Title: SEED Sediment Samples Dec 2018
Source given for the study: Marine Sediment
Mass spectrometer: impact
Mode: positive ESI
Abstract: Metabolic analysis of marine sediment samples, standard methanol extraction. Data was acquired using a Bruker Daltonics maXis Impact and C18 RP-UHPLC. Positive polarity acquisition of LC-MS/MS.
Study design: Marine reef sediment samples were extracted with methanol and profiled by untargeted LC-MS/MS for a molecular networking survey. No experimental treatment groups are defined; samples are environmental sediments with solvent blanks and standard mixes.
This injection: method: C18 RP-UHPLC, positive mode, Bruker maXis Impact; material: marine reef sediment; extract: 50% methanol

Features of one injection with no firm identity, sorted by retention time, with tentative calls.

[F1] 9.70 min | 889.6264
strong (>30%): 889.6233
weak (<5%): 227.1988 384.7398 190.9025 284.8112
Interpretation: Ion formula probably C46H90NaO14+. A better scan would help confirm this.

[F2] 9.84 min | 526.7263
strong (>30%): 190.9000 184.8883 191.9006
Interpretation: Likely inorganic or metal-containing ion. A better scan would help confirm this. Estimated probability 0.78.

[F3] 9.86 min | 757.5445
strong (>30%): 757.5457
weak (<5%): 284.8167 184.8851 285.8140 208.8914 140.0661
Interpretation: Ion formula probably C40H78NaO11+. Another ion of the same compound would help confirm this.

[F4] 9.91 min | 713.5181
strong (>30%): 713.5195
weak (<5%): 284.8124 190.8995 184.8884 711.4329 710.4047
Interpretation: Ion formula C38H74NaO10+; adduct and structure open. Another ion of the same compound would help confirm this.

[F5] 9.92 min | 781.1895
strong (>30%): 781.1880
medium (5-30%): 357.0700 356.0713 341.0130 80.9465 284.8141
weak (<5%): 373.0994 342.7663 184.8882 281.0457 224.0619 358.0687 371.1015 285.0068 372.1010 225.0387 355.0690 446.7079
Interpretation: Likely siloxane background ion. A better scan would help confirm this. Estimated probability 0.93.

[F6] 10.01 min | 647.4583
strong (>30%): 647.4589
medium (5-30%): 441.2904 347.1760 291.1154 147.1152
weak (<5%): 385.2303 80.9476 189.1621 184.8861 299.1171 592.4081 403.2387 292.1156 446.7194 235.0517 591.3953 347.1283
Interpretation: Tentatively Irgafos 168, CC(C)(C)c1ccc(OP(Oc2ccc(C(C)(C)C)cc2C(C)(C)C)Oc2ccc(C(C)(C)C)cc2C(C)(C)C)c(C(C)(C)C)c1 (C42H63O3P, [M+H]+). Likely class: Benzene and substituted derivatives. Estimated probability 0.59.
Peak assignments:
235.0517 = C12H12O3P+
291.1154 = C23H15+
347.1760 = C20H28O3P+
403.2387 = C24H36O3P+
591.3953 = C38H56O3P+ (loss of C4H8)
647.4589 = C42H64O3P+ (precursor)
Structure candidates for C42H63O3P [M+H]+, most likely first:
Irgafos 168, CC(C)(C)c1ccc(OP(Oc2ccc(C(C)(C)C)cc2C(C)(C)C)Oc2ccc(C(C)(C)C)cc2C(C)(C)C)c(C(C)(C)C)c1, p=59%
tris(3,5-ditert-butylphenyl) phosphite, CC(C)(C)c1cc(OP(Oc2cc(C(C)(C)C)cc(C(C)(C)C)c2)Oc2cc(C(C)(C)C)cc(C(C)(C)C)c2)cc(C(C)(C)C)c1, p=4%
none of these, p=37%

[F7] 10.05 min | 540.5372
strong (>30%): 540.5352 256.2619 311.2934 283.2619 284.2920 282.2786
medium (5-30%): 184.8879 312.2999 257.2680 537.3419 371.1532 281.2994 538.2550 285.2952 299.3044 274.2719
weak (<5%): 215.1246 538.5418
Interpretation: Ion formula probably C34H70NO3+. A better scan would help confirm this.

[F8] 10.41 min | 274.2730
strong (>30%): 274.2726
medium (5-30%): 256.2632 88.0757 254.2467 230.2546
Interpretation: Ion formula probably C16H36NO2+. A better scan would help confirm this. Estimated probability 0.89.
Peak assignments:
88.0757 = C4H10NO+
256.2632 = C16H34NO+ (loss of H2O)
274.2726 = C16H36NO2+ (precursor)
Structure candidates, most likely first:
Lauryldiethanolamine, CCCCCCCCCCCCN(CCO)CCO as [M+H]+, p=30%
Palmitic acid, CCCCCCCCCCCCCCCC(=O)O as [M+NH4]+, p=3%
none of these, p=67%

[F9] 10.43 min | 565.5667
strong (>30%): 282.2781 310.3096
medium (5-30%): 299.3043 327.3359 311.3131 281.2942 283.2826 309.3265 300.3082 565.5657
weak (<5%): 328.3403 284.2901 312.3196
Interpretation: Likely N-[2-(hexadecanoylamino)ethyl]octadecanamide, CCCCCCCCCCCCCCCCCC(=O)NCCNC(=O)CCCCCCCCCCCCCCC or a close isomer (C36H72N2O2, [M+H]+). Estimated probability 0.73.
Peak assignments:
281.2942 = C18H37N2+
282.2781 = C18H36NO+
299.3043 = C18H39N2O+
309.3265 = C20H41N2+
310.3096 = C20H40NO+
327.3359 = C20H43N2O+
565.5657 = C36H73N2O2+ (precursor)
Structure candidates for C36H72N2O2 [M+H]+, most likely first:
N-[2-(hexadecanoylamino)ethyl]octadecanamide, CCCCCCCCCCCCCCCCCC(=O)NCCNC(=O)CCCCCCCCCCCCCCC, p=73%
none of these, p=27%

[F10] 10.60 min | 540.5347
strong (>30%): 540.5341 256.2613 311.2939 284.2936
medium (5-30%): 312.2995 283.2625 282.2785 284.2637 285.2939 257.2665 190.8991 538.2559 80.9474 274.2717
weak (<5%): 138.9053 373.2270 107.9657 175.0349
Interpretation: Ion formula C34H70NO3+; adduct and structure open. A better scan would help confirm this. Estimated probability 0.95.
Peak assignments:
282.2785 = C18H36NO+
283.2625 = C18H35O2+
284.2936 = C18H38NO+
311.2939 = C20H39O2+

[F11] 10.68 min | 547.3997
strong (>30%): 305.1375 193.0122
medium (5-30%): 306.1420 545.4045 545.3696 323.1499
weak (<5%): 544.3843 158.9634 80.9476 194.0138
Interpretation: Likely formula C33H54O6 ([M+H]+, ion C33H55O6+). Estimated probability 0.99.
Peak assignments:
193.0122 = C9H5O5+
305.1375 = C17H21O5+
Structure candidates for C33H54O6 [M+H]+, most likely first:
Tris(2-ethylhexyl)trimellitate, CCCCC(CC)COC(=O)c1ccc(C(=O)OCC(CC)CCCC)c(C(=O)OCC(CC)CCCC)c1, p=27%
trioctyl benzene-1,2,4-tricarboxylate, CCCCCCCCOC(=O)c1ccc(C(=O)OCCCCCCCC)c(C(=O)OCCCCCCCC)c1, p=19%
tris(6-methylheptyl) benzene-1,2,4-tricarboxylate, CC(C)CCCCCOC(=O)c1ccc(C(=O)OCCCCCC(C)C)c(C(=O)OCCCCCC(C)C)c1, p=5%
trioctan-2-yl benzene-1,2,4-tricarboxylate, CCCCCCC(C)OC(=O)c1ccc(C(=O)OC(C)CCCCCC)c(C(=O)OC(C)CCCCCC)c1, p=4%
none of these, p=45%

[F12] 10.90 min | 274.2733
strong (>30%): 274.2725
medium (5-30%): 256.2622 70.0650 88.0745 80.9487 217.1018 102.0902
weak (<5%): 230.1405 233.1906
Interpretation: Likely formula C16H35NO2 ([M+H]+, ion C16H36NO2+). Estimated probability 0.70.
Peak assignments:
70.0650 = C4H8N+
102.0902 = C5H12NO+
256.2622 = C16H34NO+ (loss of H2O)
274.2725 = C16H36NO2+ (precursor)
Structure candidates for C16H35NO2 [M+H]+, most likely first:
Lauryldiethanolamine, CCCCCCCCCCCCN(CCO)CCO, p=30%
none of these, p=70%

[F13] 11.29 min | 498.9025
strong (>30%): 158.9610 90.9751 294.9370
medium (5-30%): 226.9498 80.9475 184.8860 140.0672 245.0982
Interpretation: Likely salt cluster ion: C7H3O10F6Na6+. Estimated probability 0.96.

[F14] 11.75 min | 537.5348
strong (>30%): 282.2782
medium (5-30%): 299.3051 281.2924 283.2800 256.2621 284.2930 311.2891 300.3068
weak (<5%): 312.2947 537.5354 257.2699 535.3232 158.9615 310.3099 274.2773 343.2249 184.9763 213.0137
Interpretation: Tentatively N-[2-(hexadecanoylamino)ethyl]hexadecanamide, CCCCCCCCCCCCCCCC(=O)NCCNC(=O)CCCCCCCCCCCCCCC or a related isomer (C34H68N2O2, [M+H]+). Likely class: Fatty Acyls. A better scan would help confirm this. Estimated probability 0.65.
Peak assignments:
282.2782 = C18H36NO+
299.3051 = C18H39N2O+
537.5354 = C34H69N2O2+ (precursor)
Structure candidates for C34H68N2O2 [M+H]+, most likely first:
N-[2-(hexadecanoylamino)ethyl]hexadecanamide, CCCCCCCCCCCCCCCC(=O)NCCNC(=O)CCCCCCCCCCCCCCC, p=65%
none of these, p=35%

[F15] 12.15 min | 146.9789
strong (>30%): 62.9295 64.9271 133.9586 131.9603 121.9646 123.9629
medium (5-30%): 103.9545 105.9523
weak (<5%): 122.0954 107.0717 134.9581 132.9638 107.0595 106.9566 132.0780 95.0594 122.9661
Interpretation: Likely inorganic or metal-containing ion. Estimated probability 0.80.
